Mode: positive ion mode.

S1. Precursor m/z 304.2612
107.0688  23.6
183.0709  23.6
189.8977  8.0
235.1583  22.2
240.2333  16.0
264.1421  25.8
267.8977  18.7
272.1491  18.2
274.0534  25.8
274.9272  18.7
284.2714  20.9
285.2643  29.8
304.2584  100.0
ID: Ion formula probably C18H35NNaO+. Another ion of the same compound would help confirm this. RT = 447 s

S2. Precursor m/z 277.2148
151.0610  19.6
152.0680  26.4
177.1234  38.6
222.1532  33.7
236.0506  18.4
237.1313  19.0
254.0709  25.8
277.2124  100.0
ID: Ion formula C16H30NaO2+; adduct and structure open. Another ion of the same compound would help confirm this. RT = 443 s

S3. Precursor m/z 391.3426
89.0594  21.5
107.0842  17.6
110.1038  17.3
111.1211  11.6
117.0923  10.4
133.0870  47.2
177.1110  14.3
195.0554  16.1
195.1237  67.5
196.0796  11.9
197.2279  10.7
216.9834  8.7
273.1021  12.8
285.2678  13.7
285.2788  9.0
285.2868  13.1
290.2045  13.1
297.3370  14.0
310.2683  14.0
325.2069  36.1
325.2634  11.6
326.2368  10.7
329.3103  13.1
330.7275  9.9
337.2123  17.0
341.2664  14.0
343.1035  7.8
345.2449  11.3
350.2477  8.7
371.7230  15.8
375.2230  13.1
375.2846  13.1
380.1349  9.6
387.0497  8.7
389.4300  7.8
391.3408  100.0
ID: Ion formula probably C22H47O5+. This scan alone may not settle the call. RT = 453 s

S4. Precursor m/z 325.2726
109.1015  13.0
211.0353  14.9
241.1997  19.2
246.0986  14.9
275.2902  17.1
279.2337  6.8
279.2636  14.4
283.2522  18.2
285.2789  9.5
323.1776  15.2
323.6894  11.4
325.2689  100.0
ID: Ion formula probably C18H38NaO3+. Another ion of the same compound would help confirm this. RT = 459 s

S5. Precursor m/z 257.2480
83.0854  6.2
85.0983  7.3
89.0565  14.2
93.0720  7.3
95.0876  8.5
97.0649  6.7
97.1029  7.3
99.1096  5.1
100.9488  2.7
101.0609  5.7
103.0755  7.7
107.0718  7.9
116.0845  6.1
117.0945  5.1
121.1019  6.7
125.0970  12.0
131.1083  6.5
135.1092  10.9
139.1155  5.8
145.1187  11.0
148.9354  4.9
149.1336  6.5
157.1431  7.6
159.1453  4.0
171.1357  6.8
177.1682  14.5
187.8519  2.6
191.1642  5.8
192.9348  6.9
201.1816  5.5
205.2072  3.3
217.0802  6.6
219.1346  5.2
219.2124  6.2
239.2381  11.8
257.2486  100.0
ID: Ion formula C16H33O2+; adduct and structure open. RT = 470 s

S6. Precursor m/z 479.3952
85.1000  13.8 C6H13+
89.0604  61.5
97.1013  14.8 C7H13+
99.1165  17.3 C7H15+
113.1341  17.0 C8H17+
122.8732  18.8
133.0852  100.0
134.0982  16.3
144.0743  30.4
151.0937  15.1
155.1808  13.8 C11H23+
166.0886  17.5
169.0410  24.9
170.0490  15.1
177.1098  61.2
188.1028  14.8
189.1114  16.1 C9H17O4+
210.1198  17.0
221.1293  14.1
232.1250  31.6
254.1435  16.5
265.1613  14.1 C12H25O6+
283.1766  76.0 C12H27O7+
283.2221  20.5
284.1753  21.7
284.2682  16.1
285.1729  14.3
285.2807  24.2 C18H37O2+
286.2862  33.3
293.2092  13.8
307.1909  15.6
351.1906  13.8
362.6694  15.3
373.6973  15.8
477.2416  15.1
479.3954  100.0 C26H55O7+ precursor
ID: Ion formula probably C26H55O7+. RT = 447 s.
Possible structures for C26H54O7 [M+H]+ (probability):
0.38 3,6,9,12,15,18-Hexaoxadotriacontan-1-ol, CCCCCCCCCCCCCCOCCOCCOCCOCCOCCOCCO
0.09 CCCCCCCCCCCCCCC(O)COCCOCCOCCOCCOCCO
0.09 CCCCCCCCCCOCCOCCOCCOCCOCCOCCCCCCO
0.04 CCCCCCCCOCCOCCOCCOCCOCCOCCOCCCCCC
0.03 CCCCCCCCCCCCCCOCOCCCOCCOCCOCCOCCO
0.37 none of these

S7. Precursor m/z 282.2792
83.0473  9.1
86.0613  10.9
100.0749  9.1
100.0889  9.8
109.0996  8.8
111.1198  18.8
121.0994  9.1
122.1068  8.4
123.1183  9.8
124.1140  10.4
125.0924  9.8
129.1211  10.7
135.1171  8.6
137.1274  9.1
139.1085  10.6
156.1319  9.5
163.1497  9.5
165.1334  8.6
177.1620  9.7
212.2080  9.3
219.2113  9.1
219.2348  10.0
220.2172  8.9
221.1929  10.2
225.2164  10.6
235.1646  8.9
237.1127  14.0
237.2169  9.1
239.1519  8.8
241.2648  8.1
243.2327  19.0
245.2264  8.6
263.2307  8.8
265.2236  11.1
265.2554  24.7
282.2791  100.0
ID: Ion formula probably C18H36NO+. RT = 448 s

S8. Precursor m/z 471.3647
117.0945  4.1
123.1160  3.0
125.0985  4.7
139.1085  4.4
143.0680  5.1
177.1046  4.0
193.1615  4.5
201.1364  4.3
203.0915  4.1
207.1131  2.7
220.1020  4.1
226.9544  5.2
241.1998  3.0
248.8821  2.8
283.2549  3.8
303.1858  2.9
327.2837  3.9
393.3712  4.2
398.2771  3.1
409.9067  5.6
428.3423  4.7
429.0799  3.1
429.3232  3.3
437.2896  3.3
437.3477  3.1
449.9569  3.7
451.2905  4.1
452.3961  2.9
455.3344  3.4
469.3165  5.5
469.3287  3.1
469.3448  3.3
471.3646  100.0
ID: Ion formula probably C27H51O6+. This scan alone may not settle the call. RT = 463 s

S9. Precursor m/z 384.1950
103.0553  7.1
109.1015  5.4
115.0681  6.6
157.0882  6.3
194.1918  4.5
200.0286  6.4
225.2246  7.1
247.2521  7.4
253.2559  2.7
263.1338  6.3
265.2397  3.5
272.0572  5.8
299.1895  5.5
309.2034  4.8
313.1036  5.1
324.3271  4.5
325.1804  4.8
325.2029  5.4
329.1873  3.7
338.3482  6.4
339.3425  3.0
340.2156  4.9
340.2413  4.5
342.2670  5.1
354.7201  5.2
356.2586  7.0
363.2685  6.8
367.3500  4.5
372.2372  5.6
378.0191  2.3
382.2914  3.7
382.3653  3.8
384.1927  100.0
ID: Ion formula probably C24H27NNaO2+. Another ion of the same compound would help confirm this. RT = 450 s

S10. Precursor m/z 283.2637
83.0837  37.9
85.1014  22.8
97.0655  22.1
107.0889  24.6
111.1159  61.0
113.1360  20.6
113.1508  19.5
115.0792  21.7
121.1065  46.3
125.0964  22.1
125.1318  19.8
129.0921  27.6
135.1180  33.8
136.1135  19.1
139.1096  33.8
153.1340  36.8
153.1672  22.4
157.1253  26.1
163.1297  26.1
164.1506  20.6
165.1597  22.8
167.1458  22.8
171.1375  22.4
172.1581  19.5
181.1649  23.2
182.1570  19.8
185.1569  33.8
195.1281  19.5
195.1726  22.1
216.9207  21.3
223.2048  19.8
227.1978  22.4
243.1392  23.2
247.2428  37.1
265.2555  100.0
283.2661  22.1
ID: Ion formula C18H35O2+; adduct and structure open. Some main peaks are unassigned, so the spectrum may be mixed. RT = 476 s

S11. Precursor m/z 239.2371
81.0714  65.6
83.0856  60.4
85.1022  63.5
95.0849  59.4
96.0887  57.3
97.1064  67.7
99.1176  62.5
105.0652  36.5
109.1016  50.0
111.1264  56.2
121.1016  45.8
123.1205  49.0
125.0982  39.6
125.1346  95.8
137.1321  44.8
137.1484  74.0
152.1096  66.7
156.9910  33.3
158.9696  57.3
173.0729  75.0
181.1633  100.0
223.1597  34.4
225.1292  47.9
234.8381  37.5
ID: Ion formula C16H31O+; adduct and structure open. This scan alone may not settle the call. Some main peaks are unassigned, so the spectrum may be mixed. RT = 470 s

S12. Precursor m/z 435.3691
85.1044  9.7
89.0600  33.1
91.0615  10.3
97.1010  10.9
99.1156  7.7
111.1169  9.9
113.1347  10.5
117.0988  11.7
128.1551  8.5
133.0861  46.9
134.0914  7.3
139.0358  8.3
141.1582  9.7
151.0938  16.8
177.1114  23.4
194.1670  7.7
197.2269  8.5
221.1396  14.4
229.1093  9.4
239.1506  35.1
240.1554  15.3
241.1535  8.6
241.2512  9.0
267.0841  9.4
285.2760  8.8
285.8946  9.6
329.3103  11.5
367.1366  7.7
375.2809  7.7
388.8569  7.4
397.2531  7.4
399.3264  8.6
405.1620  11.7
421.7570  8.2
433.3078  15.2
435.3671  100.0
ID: C24H51O6+; most likely C24H50O6 as [M+H]+. No structure assigned. RT = 449 s

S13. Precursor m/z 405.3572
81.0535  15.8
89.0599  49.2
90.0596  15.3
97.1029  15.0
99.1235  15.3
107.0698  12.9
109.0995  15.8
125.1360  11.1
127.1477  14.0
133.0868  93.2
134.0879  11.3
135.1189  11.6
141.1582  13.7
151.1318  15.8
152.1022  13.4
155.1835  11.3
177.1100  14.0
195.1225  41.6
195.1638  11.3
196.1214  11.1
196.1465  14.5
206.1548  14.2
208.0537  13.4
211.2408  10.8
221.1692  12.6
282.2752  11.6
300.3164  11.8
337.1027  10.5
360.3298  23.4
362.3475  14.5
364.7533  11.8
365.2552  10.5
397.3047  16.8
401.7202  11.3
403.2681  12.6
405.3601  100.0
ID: Ion formula probably C23H49O5+. This scan alone may not settle the call. RT = 473 s

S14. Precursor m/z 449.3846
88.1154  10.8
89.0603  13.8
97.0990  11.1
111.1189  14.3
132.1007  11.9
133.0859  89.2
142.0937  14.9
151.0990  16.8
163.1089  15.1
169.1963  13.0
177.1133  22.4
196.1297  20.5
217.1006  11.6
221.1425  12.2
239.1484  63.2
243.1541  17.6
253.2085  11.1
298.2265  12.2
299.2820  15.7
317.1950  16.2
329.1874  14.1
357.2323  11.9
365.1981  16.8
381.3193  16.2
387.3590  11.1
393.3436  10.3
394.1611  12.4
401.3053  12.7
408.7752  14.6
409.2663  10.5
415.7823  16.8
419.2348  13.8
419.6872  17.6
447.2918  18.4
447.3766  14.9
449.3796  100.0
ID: Ion formula probably C25H53O6+. RT = 471 s

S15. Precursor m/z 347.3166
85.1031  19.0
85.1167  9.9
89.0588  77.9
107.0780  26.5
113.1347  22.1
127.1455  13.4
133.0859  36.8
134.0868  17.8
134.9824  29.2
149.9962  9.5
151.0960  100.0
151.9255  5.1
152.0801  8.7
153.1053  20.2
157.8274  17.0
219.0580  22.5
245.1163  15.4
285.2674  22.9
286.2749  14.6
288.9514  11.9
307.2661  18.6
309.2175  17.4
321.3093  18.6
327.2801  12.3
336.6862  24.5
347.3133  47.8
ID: C20H43O4+; most likely C20H42O4 as [M+H]+. No structure assigned. Some main peaks are unassigned, so the spectrum may be mixed. RT = 453 s

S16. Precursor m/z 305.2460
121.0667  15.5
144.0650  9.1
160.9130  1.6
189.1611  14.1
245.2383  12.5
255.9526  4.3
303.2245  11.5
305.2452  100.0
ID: Ion formula C18H34NaO2+; adduct and structure open. Another ion of the same compound would help confirm this. RT = 478 s

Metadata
Sample origin: Homo sapiens
MS platform: maXis
Study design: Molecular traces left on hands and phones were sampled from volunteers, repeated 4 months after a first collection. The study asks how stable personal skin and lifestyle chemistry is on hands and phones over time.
This injection: extract: ethanol-water (1:1); method: maXis Impact, ESI positive; time: 4 months after first collection (Time2); material: phone surface swab
Study: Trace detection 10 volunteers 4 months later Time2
